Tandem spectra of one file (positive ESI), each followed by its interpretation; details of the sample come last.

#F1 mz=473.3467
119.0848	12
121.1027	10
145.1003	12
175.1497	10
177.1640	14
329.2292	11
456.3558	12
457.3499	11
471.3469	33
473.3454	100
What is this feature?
Fragments with one fitting formula: 145.1003 C11H13+, 119.0848 C9H11+. Retention time: 5.6 min.

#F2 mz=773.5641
115.0754	21 (C6H11O2+)
117.0909	100 (C6H13O2+)
175.1328	87 (C9H19O3+)
176.1399	17
233.1748	51 (C12H25O4+)
291.2150	26 (C15H31O5+)
349.2595	21 (C18H37O6+)
419.1748	19 (C15H31O13+)
727.3551	12
773.5670	34 (precursor)
Best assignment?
Tentatively CC(O)COC(C)COC(C)COC(C)COC(C)COC(C)COC(C)COC(C)COC(C)COC(C)COC(C)COC(C)COC(C)CO (C39H80O14, [M+H]+). Likely class: Organooxygen compounds. Estimated probability 0.66. Retention time: 5.6 min.
Chance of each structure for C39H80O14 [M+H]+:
  CC(O)COC(C)COC(C)COC(C)COC(C)COC(C)COC(C)COC(C)COC(C)COC(C)COC(C)COC(C)COC(C)CO (66%)
  other (34%)

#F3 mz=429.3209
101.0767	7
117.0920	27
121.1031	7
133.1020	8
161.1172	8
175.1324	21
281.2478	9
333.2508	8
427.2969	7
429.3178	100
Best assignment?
Tentative composition C24H45O6+. Retention time: 5.6 min.
